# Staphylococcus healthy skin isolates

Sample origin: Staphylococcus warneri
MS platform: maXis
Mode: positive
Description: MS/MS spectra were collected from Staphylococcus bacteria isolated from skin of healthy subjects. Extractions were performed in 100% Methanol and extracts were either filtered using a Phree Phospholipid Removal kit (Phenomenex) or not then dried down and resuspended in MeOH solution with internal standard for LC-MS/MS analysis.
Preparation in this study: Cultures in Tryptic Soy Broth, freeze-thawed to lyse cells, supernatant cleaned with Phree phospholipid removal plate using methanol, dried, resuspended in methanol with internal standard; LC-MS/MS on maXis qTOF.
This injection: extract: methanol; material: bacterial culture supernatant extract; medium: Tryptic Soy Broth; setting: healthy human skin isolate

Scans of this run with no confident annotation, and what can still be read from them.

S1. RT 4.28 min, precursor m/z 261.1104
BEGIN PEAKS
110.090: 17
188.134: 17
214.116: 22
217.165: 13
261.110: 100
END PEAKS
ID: Ion formula probably C15H17O4+. This scan alone may not settle the call.

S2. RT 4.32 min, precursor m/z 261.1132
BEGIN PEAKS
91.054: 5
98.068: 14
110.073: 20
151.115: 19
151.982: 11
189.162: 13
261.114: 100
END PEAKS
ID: Ion formula probably C15H17O4+. This scan alone may not settle the call.

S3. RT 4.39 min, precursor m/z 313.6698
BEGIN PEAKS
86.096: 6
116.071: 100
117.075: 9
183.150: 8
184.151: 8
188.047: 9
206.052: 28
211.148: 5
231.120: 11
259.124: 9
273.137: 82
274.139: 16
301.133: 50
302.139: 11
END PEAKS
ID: Fragments with one fitting formula: 86.096 C5H12N+.

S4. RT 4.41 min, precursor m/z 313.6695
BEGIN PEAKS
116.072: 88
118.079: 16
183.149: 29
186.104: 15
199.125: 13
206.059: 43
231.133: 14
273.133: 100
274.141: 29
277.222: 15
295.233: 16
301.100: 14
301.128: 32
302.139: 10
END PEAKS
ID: No annotation.

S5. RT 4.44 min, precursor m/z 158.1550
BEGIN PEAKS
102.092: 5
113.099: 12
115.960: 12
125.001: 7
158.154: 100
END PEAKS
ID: Ion formula probably C9H20NO+. This scan alone may not settle the call.

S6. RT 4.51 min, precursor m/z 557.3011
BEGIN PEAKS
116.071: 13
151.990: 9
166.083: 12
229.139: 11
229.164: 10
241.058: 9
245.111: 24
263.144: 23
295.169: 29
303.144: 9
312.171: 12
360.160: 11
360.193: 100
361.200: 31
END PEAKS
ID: Ion formula probably C29H41N4O7+. This scan alone may not settle the call. Estimated probability 0.66.
Fragment ions: 116.071 C5H10NO2+; 166.083 C4H12N3O4+; 229.164 C10H21N4O2+; 263.144 C19H19O+; 295.169 C20H23O2+; 312.171 C18H22N3O2+

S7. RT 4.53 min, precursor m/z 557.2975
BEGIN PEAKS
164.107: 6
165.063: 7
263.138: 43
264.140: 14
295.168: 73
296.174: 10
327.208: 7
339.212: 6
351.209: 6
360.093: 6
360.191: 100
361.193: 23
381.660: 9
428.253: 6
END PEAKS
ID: Ion C29H41N4O7+, likely [M+H]+ of C29H40N4O7; structure open. This scan alone may not settle the call. Estimated probability 0.75.
Fragment ions: 164.107 C10H14NO+; 263.138 C14H19N2O3+; 296.174 C18H22N3O+; 428.253 C24H34N3O4+ (loss of C5H7NO3)

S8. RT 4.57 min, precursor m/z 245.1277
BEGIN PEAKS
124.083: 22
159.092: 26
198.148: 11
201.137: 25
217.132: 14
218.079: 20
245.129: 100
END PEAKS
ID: Ion formula probably C14H17N2O2+. Estimated probability 0.60.
Fragment ions: 159.092 C10H11N2+ (loss of C4H6O2); 201.137 C13H17N2+ (loss of CO2); 217.132 C13H17N2O+ (loss of CO); 245.129 precursor
Structure candidates for C14H16N2O2 [M+H]+, most likely first: CC1CC2=C(C(=O)O1)C(C)Nc1ccccc1N2 0.12; none of these 0.88

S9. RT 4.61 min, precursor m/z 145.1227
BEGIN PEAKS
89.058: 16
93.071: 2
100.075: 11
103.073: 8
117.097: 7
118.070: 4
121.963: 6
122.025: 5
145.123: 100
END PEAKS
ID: Ion C8H17O2+, likely [M+H]+ of C8H16O2; structure open.

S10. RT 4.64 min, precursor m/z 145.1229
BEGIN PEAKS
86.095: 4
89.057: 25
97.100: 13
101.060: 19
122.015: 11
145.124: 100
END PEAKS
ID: Fragments with one fitting formula: 97.100 C7H13+.

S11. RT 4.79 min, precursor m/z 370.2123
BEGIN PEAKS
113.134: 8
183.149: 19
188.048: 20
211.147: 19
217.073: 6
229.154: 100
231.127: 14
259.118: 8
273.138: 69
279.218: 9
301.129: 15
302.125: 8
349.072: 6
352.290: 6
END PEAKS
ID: Tentative formulas, best first: C21H28N3O3+ 0.26. Fragments with one fitting formula: 113.134 C8H17+.

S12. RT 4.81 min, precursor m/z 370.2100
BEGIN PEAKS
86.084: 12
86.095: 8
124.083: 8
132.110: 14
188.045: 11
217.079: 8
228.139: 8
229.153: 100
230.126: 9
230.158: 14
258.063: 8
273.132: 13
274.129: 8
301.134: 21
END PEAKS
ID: Fragments with one fitting formula: 86.095 C5H12N+.

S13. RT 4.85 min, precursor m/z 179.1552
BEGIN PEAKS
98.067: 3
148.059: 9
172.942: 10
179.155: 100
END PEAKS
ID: Ion formula probably C11H19N2+. This scan alone may not settle the call.

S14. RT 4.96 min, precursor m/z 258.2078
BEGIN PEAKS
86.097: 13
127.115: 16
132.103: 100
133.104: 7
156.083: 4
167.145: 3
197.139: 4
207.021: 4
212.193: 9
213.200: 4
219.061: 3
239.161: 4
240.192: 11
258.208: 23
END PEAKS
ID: Ion C14H28NO3+, likely [M+H]+ of C14H27NO3; structure open. Likely class: Carboxylic acids and derivatives. This scan alone may not settle the call. Estimated probability 0.92.
Fragment ions: 86.097 C5H12N+ (loss of C9H16O3); 132.103 C6H14NO2+ (loss of C8H14O); 258.208 precursor

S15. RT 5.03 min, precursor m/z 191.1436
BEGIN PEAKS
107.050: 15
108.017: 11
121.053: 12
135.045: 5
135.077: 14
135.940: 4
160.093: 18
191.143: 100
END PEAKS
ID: Ion formula C13H19O+; adduct and structure open. This scan alone may not settle the call.

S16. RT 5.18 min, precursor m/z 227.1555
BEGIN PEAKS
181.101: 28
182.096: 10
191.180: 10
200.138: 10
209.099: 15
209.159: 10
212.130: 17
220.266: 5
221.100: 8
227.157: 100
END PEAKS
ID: Ion formula probably C15H19N2+. This scan alone may not settle the call.

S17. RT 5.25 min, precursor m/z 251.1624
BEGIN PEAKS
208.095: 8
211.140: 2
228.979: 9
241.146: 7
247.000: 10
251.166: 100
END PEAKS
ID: Ion formula probably C15H23O3+. This scan alone may not settle the call.

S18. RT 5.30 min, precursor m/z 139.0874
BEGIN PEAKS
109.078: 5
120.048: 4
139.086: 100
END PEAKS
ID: Ion formula C7H11N2O+; adduct and structure open. This scan alone may not settle the call.

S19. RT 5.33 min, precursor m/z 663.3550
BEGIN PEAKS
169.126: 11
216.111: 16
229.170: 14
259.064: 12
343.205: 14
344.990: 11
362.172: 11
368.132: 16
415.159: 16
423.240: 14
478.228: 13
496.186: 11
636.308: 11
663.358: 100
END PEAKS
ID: Ion formula probably C30H56NaO14+. Another ion of the same compound would help confirm this.

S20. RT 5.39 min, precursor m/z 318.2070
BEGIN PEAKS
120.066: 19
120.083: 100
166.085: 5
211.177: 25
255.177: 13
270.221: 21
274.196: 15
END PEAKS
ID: Ion formula C19H28NO3+; adduct and structure open. This scan alone may not settle the call. Some main peaks are unassigned, so the spectrum may be mixed.

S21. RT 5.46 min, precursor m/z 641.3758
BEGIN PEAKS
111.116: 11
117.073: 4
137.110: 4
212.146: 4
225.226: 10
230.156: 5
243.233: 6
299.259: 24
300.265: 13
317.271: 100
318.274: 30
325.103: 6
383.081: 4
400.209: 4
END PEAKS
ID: Ion formula probably C30H57O14+.
Fragment ions: 111.116 C8H15+; 243.233 C15H31O2+; 299.259 C18H35O3+; 317.271 C18H37O4+

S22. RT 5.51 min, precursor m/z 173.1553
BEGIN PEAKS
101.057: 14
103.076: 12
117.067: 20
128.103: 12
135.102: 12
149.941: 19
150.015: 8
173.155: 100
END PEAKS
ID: Ion formula probably C10H21O2+. This scan alone may not settle the call.

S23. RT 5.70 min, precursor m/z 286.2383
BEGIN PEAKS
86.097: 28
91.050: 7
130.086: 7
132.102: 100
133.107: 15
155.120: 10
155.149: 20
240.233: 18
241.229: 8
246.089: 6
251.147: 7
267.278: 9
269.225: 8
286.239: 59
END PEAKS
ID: Ion C16H32NO3+, likely [M+H]+ of C16H31NO3; structure open. This scan alone may not settle the call. Estimated probability 0.89.
Fragment ions: 86.097 C5H12N+; 130.086 C6H12NO2+ (loss of C10H20O); 132.102 C6H14NO2+ (loss of C10H18O); 240.233 C15H30NO+ (loss of CH2O2); 286.239 precursor
Structure candidates for C16H31NO3 [M+H]+, most likely first: Leu-C10:0, CCCCCCCCCC(=O)NC(CC(C)C)C(=O)O 0.30; 2-(decanoylamino)hexanoic acid, CCCCCCCCCC(=O)NC(CCCC)C(=O)O 0.14; 2-(decanoylamino)-3-methylpentanoic acid, CCCCCCCCCC(=O)NC(C(=O)O)C(C)CC (in silico) 0.03; none of these 0.53

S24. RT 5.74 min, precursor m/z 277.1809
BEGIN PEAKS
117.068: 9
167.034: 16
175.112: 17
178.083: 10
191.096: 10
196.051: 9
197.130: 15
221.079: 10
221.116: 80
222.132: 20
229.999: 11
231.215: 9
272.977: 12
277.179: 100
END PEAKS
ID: Ion formula probably C17H25O3+. This scan alone may not settle the call.

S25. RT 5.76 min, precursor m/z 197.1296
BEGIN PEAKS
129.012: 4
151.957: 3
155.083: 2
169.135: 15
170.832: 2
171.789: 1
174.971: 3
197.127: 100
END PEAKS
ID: Ion formula probably C10H17N2O2+. This scan alone may not settle the call. Estimated probability 0.85.
Fragment ions: 155.083 C7H11N2O2+ (loss of C3H6); 169.135 C9H17N2O+ (loss of CO); 197.127 precursor

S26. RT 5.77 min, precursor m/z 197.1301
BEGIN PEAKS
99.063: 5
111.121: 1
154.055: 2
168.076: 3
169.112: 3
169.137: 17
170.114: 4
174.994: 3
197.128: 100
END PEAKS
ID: Ion formula probably C10H17N2O2+. This scan alone may not settle the call.

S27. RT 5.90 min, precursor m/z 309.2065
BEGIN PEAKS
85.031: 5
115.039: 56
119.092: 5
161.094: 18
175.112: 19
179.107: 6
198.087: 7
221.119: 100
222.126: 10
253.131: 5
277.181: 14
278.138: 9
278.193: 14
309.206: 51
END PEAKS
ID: Ion formula probably C18H29O4+. This scan alone may not settle the call. Estimated probability 0.76.
Fragment ions: 115.039 C5H7O3+ (loss of C13H22O); 161.094 C11H13O+ (loss of C7H16O3); 175.112 C12H15O+ (loss of C6H14O3); 179.107 C11H15O2+ (loss of C7H14O2); 221.119 C13H17O3+ (loss of C5H12O); 277.181 C17H25O3+ (loss of CH4O); 309.206 precursor

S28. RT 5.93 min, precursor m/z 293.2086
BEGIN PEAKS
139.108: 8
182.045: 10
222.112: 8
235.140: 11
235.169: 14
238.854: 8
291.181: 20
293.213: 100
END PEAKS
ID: Ion formula probably C18H29O3+. This scan alone may not settle the call.

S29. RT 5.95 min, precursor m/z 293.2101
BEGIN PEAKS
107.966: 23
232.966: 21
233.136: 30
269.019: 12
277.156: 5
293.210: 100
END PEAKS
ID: Ion formula probably C18H29O3+. This scan alone may not settle the call.
